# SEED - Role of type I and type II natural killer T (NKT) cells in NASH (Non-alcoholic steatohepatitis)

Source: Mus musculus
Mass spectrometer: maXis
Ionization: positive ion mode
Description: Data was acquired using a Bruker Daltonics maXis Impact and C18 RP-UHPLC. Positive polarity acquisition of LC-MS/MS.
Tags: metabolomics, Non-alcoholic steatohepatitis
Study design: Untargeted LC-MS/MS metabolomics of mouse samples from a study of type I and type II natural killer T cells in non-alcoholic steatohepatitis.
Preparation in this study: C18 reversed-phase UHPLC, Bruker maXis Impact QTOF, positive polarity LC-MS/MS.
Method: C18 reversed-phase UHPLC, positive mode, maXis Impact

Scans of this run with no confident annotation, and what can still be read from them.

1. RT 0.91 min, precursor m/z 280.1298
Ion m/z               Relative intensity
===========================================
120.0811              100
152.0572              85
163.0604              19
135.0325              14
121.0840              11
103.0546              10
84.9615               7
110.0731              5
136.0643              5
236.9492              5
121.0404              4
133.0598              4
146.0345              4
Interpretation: Tentatively Phe-Asn, NC(=O)CC(NC(=O)C(N)Cc1ccccc1)C(=O)O or a related isomer (C13H17N3O4, [M+H]+).
Chance of each structure for C13H17N3O4 [M+H]+: Phe-Asn, NC(=O)CC(NC(=O)C(N)Cc1ccccc1)C(=O)O, p=0.69; other, p=0.31
Annotated peaks: 103.0546 C8H7+; 120.0811 C8H10N+; 121.0404 C6H5N2O+; 135.0325 C7H5NO2+•; 146.0345 C7H4N3O+

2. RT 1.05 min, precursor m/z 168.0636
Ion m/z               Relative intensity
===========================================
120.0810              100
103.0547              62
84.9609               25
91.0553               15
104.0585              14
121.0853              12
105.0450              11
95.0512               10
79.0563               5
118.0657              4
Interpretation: Unknown.

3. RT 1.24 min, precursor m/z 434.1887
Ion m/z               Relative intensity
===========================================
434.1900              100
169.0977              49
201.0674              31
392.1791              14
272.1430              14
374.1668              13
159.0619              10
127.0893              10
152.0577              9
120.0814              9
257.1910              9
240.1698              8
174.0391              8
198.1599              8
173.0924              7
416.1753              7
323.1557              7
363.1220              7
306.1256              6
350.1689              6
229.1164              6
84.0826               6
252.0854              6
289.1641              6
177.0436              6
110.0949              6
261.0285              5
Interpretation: C17H32N5O4S2+; most likely C17H31N5O4S2 as [M+H]+. No structure assigned. This scan alone may not settle the call.
Annotated peaks: 120.0814 C8H10N+; 169.0977 C8H13N2O2+; 173.0924 C7H13N2O3+; 174.0391 C4H6N4O4+•; 177.0436 C4H9N4O2S+; 198.1599 C10H20N3O+; 201.0674 C11H9N2O2+; 272.1430 C12H22N3O2S+; 323.1557 C15H23N4O2S+; 350.1689 C13H28N5O2S2+ (loss of C4H4O2); 392.1791 C15H30N5O3S2+ (loss of C2H2O); 434.1900 C17H32N5O4S2+ precursor

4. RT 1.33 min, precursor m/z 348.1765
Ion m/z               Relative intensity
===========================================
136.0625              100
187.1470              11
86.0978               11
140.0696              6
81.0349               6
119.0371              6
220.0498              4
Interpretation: Tentative composition C14H26N3O7+. This spectrum alone may not be enough to confirm it.

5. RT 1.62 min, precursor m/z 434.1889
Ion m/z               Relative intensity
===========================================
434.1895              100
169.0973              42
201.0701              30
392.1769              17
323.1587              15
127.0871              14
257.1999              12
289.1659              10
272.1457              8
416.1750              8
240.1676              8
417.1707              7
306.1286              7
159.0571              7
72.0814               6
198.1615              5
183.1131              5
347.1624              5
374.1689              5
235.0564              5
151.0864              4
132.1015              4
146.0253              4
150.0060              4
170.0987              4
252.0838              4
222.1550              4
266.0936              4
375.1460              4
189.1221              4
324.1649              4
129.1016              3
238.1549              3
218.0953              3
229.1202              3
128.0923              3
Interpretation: C17H32N5O4S2+; most likely C17H31N5O4S2 as [M+H]+. No structure assigned. Class: Carboxylic acids and derivatives.
Annotated peaks: 72.0814 C4H10N+; 127.0871 C6H11N2O+; 132.1015 C6H14NO2+; 151.0864 C8H11N2O+; 169.0973 C8H13N2O2+; 183.1131 C9H15N2O2+; 198.1615 C10H20N3O+; 238.1549 C12H20N3O2+; 240.1676 C7H22N5O4+; 252.0838 C8H18N3O2S2+; 266.0936 C7H16N5O4S+; 306.1286 C15H20N3O2S+; 323.1587 C12H27N4O2S2+; 347.1624 C13H25N5O4S+•; 374.1689 C15H28N5O2S2+ (loss of C2H4O2); 434.1895 C17H32N5O4S2+ precursor

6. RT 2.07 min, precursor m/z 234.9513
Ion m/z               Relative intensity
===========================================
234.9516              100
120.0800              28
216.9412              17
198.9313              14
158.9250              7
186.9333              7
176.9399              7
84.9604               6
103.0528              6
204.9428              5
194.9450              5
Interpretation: Reads as inorganic or metal-containing ion.

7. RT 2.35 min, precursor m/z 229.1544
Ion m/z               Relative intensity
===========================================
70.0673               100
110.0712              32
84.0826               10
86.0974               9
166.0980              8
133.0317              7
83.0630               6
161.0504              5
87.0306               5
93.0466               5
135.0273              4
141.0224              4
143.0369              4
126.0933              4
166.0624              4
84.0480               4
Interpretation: C11H21N2O3+; most likely C11H20N2O3 as [M+H]+. No structure assigned. Much of the strong signal is not assigned to this ion.

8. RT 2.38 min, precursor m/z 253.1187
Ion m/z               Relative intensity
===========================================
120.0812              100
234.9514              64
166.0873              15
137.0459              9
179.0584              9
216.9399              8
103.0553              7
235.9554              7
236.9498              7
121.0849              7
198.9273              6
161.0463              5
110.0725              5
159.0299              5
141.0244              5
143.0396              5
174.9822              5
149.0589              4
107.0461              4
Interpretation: Tentatively Ser-phe, NC(CO)C(=O)NC(Cc1ccccc1)C(=O)O or a related isomer (C12H16N2O4, [M+H]+).
Chance of each structure for C12H16N2O4 [M+H]+: Ser-phe, NC(CO)C(=O)NC(Cc1ccccc1)C(=O)O, p=0.34; other, p=0.66
Annotated peaks: 103.0553 C8H7+; 107.0461 C2H7N2O3+; 120.0812 C8H10N+; 166.0873 C9H12NO2+ (loss of C3H5NO2)

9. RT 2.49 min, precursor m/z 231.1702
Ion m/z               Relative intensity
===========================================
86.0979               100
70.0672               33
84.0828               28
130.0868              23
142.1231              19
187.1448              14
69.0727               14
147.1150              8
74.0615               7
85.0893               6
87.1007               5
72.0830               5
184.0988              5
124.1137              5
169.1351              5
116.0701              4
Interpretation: Composition C11H23N2O3+; not identified further. This scan alone may not settle the call.

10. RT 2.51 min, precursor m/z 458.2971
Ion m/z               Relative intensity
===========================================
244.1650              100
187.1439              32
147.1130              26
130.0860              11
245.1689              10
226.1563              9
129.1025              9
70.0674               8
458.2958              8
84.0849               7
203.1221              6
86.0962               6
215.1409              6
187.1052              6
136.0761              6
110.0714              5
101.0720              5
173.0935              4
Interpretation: Low-mass fragments fit 147.1130 C6H15N2O2+, 136.0761 C8H10NO+, 129.1025 C6H13N2O+, 86.0962 C5H12N+.

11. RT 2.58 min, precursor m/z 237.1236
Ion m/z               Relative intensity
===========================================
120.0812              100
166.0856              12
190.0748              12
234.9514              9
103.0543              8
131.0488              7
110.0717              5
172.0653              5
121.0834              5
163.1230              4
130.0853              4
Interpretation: C12H17N2O3+; most likely C12H16N2O3 as [M+H]+. No structure assigned. Class: Carboxylic acids and derivatives. This scan alone may not settle the call.
Chance of each structure for C12H16N2O3 [M+H]+: Ala-phe, CC(N)C(=O)NC(Cc1ccccc1)C(=O)O, p=0.10; other, p=0.90
Annotated peaks: 103.0543 C8H7+; 120.0812 C8H10N+; 131.0488 C9H7O+; 163.1230 C10H15N2+ (loss of C2H2O3); 190.0748 C10H10N2O2+•

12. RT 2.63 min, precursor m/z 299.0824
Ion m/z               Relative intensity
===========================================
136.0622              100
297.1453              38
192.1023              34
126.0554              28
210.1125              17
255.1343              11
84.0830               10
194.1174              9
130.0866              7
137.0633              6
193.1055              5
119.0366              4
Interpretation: Tentative composition C11H15N4O4S+. This spectrum alone may not be enough to confirm it.

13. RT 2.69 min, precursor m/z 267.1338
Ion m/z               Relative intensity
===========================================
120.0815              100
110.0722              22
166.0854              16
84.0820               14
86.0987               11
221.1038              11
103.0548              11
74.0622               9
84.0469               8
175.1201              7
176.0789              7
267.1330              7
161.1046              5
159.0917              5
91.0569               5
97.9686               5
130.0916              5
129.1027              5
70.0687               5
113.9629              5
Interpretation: Tentatively H-Thr-Phe-OH, CC(O)C(N)C(=O)NC(Cc1ccccc1)C(=O)O or a related isomer (C13H18N2O4, [M+H]+).
Chance of each structure for C13H18N2O4 [M+H]+: H-Thr-Phe-OH, CC(O)C(N)C(=O)NC(Cc1ccccc1)C(=O)O, p=0.21; other, p=0.79
Annotated peaks: 84.0820 C5H10N+; 103.0548 C8H7+; 120.0815 C8H10N+; 129.1027 C6H13N2O+; 159.0917 C10H11N2+; 267.1330 C13H19N2O4+ precursor

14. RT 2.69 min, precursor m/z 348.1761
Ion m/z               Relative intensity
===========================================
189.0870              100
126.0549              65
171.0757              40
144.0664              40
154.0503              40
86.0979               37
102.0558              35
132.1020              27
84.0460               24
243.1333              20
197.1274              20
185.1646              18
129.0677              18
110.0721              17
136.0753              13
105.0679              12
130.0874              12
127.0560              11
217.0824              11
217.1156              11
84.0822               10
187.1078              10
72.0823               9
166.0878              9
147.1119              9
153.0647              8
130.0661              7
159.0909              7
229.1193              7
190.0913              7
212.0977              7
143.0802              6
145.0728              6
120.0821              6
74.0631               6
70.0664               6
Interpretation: Tentatively Ser-Glu-Ile, CCC(C)C(NC(=O)C(CCC(=O)O)NC(=O)C(N)CO)C(=O)O or a related isomer (C14H25N3O7, [M+H]+).
Chance of each structure for C14H25N3O7 [M+H]+: Ser-Glu-Leu, CC(C)CC(NC(=O)C(CCC(=O)O)NC(=O)C(N)CO)C(=O)O, p=0.12; Ser-Glu-Ile, CCC(C)C(NC(=O)C(CCC(=O)O)NC(=O)C(N)CO)C(=O)O, p=0.10; other, p=0.78
Annotated peaks: 102.0558 C4H8NO2+; 110.0721 C5H8N3+; 120.0821 C8H10N+; 126.0549 C6H8NO2+; 130.0661 C9H8N+; 130.0874 C6H12NO2+; 132.1020 C6H14NO2+; 136.0753 C8H10NO+; 144.0664 C6H10NO3+; 154.0503 C7H8NO3+; 166.0878 C9H12NO2+; 185.1646 C10H21N2O+; 187.1078 C8H15N2O3+; 189.0870 C7H13N2O4+; 217.0824 C8H13N2O5+; 229.1193 C10H17N2O4+

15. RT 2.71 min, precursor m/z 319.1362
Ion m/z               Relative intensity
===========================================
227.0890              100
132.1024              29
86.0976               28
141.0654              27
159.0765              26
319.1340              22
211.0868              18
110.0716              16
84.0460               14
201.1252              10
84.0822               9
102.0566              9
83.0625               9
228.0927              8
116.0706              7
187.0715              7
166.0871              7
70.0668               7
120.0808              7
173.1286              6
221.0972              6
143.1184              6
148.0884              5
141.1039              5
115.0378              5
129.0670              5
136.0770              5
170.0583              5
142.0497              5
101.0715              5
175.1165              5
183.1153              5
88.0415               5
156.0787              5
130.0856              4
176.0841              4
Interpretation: Low-mass fragments fit 159.0765 C6H11N2O3+, 143.1184 C7H15N2O+, 132.1024 C6H14NO2+, 120.0808 C8H10N+, 116.0706 C5H10NO2+, 110.0716 C5H8N3+.
